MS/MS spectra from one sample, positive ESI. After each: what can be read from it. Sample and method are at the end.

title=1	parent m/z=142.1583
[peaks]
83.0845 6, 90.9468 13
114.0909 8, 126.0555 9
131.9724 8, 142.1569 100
Composition C9H20N+; not identified further. Possibly formed in the source. Eluted at 166 s.

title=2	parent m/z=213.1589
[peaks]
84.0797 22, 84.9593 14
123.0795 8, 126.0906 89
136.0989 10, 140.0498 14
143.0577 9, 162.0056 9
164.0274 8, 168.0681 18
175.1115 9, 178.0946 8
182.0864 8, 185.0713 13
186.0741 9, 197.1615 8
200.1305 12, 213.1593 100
Ion formula probably C11H21N2O2+. (p = 0.59). Eluted at 139 s.
Fragment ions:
84.0797 = C5H10N+ loss of C6H11NO2
123.0795 = C8H11O+ loss of C3H10N2O
126.0906 = C7H12NO+ loss of C4H9NO
136.0989 = C8H12N2+•
213.1593 = C11H21N2O2+ (precursor)

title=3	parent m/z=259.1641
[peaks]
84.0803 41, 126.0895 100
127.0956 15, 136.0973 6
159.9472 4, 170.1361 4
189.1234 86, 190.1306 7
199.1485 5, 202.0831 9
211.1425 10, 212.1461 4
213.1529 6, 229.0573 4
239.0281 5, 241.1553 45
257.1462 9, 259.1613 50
Ion formula probably C12H23N2O4+. A better scan would help confirm this. Eluted at 102 s.

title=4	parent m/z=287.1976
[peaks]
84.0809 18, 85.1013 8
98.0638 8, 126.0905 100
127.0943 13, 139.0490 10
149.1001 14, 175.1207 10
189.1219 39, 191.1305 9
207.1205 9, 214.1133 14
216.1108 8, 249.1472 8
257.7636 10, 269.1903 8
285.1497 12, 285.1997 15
Formula candidates: C14H27N2O4+ 0.33. By mass alone: 85.1013 C6H13+, 84.0809 C5H10N+. Eluted at 159 s.

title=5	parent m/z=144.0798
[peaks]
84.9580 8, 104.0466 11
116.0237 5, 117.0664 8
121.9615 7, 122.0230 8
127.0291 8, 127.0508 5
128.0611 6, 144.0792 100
Ion formula probably C10H10N+. A better scan would help confirm this. Eluted at 165 s.

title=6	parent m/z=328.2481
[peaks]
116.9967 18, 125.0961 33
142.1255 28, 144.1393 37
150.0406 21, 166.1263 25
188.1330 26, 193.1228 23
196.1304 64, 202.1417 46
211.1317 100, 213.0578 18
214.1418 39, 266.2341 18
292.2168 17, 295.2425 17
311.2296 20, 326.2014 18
Ion formula probably C18H34NO4+. Some main peaks are unassigned, so the spectrum may be mixed. Eluted at 179 s.

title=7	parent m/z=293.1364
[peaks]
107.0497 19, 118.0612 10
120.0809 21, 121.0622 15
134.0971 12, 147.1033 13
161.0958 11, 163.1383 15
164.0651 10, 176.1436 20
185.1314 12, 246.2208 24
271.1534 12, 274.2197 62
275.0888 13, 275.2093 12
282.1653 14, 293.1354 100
By mass alone: 120.0809 C8H10N+. Eluted at 177 s.

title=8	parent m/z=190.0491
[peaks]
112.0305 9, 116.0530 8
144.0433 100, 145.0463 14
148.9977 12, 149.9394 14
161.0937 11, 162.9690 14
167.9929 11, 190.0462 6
Tentatively Kynurenic acid, O=C(O)c1cc(=O)c2ccccc2[nH]1 (C10H7NO3, [M+H]+). (p = 0.52). Eluted at 134 s.
Fragment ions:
144.0433 = C9H6NO+ loss of CH2O2
Possible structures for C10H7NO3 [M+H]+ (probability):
52% Kynurenic acid, O=C(O)c1cc(=O)c2ccccc2[nH]1
48% not listed

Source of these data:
Sample origin: Homo sapiens
Mass spectrometer: maXis
Clinical group: healthy
Method: reverse phase C18, ESI positive, maXis II
Extract: methanol-water (1:1)
Material: feces
Data set: twin study
